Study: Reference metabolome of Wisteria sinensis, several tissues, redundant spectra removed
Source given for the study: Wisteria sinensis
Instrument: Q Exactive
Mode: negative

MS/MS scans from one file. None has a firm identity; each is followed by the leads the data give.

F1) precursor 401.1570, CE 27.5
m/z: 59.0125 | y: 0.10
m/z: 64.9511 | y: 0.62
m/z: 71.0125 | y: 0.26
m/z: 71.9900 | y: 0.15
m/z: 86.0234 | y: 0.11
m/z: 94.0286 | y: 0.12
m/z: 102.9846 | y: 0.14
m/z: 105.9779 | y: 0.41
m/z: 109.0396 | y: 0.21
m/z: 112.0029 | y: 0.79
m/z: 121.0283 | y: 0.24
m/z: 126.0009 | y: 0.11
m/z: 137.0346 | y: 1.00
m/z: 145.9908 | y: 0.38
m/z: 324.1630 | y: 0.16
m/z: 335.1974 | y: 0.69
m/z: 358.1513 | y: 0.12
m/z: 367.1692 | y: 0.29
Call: Losses from the precursor: H2S to 367.1692, HNCO to 358.1513.

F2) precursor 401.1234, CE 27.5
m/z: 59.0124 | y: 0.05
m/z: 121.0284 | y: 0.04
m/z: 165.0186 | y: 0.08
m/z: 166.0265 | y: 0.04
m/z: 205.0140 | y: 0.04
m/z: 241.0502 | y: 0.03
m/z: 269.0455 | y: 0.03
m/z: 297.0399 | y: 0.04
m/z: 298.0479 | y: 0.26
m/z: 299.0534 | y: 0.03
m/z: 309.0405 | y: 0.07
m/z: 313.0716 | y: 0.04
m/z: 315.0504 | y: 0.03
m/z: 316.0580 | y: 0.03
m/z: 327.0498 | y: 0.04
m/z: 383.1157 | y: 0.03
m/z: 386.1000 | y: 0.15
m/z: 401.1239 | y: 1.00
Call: Best ion formula, uncertain: C21H21O8-. Estimated probability 0.83.
Peak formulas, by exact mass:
  m/z 401.1239 C21H21O8- (precursor)
  m/z 386.1000 C20H18O8-•
  m/z 315.0504 C16H11O7- (loss of C5H10O)
  m/z 313.0716 C17H13O6- (loss of C4H8O2)
  m/z 298.0479 C16H10O6-•
  m/z 297.0399 C16H9O6-
  m/z 269.0455 C15H9O5-
  m/z 241.0502 C14H9O4-
  m/z 166.0265 C8H6O4-•
  m/z 165.0186 C8H5O4-

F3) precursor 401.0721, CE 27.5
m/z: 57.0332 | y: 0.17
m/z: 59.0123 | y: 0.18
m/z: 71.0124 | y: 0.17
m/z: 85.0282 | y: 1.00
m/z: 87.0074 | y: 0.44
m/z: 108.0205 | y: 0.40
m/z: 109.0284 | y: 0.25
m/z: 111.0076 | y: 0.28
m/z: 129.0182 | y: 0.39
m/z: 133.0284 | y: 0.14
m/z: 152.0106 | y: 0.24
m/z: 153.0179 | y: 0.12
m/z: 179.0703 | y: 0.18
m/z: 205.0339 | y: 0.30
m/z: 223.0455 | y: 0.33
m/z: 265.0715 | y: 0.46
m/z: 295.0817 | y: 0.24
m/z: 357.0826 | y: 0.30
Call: Losses from the precursor: CO2 to 357.0826. Low-mass fragments fit 108.0205 C4H2N3O-.

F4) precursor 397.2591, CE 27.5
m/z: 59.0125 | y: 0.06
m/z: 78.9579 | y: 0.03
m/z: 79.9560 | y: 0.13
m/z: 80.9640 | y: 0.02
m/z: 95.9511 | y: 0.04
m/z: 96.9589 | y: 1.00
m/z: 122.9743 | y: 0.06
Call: Best ion formula, uncertain: C22H37O6-.

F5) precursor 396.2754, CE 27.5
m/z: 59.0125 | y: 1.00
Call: Likely formula C22H39NO5 ([M-H]-, ion C22H38NO5-).

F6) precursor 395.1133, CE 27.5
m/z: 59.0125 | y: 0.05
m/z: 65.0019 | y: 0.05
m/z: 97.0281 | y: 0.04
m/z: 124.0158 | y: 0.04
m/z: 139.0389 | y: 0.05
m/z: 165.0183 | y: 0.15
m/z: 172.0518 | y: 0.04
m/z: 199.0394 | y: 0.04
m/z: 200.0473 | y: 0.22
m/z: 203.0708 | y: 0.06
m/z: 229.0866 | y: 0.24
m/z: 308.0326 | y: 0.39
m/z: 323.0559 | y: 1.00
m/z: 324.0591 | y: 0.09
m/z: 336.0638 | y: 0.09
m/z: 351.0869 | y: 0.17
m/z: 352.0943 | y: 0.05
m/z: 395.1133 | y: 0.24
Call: Likely formula C22H20O7 ([M-H]-, ion C22H19O7-). Estimated probability 0.78.
Peak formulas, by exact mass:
  m/z 395.1133 C22H19O7- (precursor)
  m/z 351.0869 C20H15O6- (loss of C2H4O)
  m/z 323.0559 C18H11O6- (loss of C4H8O)
  m/z 229.0866 C14H13O3-
  m/z 203.0708 C12H11O3-
  m/z 200.0473 C12H8O3-•
  m/z 199.0394 C12H7O3-

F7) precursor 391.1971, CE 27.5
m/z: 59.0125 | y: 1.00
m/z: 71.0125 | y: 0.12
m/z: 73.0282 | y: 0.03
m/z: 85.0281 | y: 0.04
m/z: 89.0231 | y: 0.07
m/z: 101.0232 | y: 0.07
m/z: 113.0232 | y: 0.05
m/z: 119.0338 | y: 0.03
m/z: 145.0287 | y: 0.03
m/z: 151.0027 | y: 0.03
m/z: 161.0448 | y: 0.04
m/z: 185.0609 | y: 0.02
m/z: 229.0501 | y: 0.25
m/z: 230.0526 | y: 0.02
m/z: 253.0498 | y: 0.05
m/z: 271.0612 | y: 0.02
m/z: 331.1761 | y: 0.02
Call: Best ion formula, uncertain: C18H31O9-. This spectrum alone may not be enough to confirm it.

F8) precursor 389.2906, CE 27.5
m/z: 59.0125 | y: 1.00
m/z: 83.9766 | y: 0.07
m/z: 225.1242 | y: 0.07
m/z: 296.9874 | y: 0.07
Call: Likely formula C21H42O6 ([M-H]-, ion C21H41O6-).
